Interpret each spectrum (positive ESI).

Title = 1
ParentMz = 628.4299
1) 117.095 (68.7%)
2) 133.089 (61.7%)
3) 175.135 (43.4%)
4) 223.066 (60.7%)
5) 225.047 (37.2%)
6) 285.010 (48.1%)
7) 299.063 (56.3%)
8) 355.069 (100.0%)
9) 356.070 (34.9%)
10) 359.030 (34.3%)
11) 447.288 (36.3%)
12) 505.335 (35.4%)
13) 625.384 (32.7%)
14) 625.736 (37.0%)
Likely siloxane background ion. This scan alone may not settle the call. Elutes at 8.8 min.

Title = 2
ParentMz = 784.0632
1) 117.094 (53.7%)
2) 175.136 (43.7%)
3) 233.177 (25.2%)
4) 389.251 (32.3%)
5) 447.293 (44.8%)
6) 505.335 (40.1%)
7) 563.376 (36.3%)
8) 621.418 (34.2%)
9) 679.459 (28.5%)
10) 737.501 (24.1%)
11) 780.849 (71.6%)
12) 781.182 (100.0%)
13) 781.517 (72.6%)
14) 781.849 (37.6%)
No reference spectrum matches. Formula: undetermined. Elutes at 9.4 min.

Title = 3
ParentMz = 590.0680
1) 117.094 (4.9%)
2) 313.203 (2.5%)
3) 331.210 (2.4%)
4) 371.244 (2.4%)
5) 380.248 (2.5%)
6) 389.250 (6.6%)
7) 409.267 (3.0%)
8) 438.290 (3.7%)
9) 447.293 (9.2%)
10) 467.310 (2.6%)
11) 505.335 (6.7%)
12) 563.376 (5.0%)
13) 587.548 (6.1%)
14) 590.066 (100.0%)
Likely inorganic or metal-containing ion. This scan alone may not settle the call. Elutes at 10.0 min.

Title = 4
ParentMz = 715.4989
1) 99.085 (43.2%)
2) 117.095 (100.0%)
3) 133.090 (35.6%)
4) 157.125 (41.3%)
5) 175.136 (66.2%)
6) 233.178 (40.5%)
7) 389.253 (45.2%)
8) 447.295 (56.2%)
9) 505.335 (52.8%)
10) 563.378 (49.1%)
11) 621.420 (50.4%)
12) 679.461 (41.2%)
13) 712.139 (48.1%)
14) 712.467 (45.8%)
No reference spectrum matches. Formula: undetermined. Elutes at 10.0 min.

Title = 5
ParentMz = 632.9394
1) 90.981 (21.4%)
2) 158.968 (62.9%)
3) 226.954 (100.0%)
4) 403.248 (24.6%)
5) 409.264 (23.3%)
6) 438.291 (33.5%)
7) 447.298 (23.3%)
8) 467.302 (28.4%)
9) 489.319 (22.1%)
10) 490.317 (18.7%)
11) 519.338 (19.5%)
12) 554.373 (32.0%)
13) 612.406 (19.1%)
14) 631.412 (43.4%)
Likely inorganic or metal-containing ion. This scan alone may not settle the call. Elutes at 11.9 min.

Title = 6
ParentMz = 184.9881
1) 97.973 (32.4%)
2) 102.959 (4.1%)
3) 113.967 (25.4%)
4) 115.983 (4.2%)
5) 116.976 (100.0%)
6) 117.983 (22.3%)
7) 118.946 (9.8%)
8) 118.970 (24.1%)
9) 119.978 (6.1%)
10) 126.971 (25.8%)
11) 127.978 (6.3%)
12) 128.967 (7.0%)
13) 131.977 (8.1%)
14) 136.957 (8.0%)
Likely inorganic or metal-containing ion. Elutes at 12.4 min.

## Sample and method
Source: Mus musculus
MS platform: impact
Study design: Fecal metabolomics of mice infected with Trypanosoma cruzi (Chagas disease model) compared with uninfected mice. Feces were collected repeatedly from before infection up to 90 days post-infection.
Material: feces
Infection phase: post
Health: healthy
Treatment: uninfected control
Latitude and longitude as deposited: 32.84 N, 117.26 W
Time: day 90 post-infection
Extract: 50% methanol
Method: LC-MS C18 positive ESI, maXis Impact
Repository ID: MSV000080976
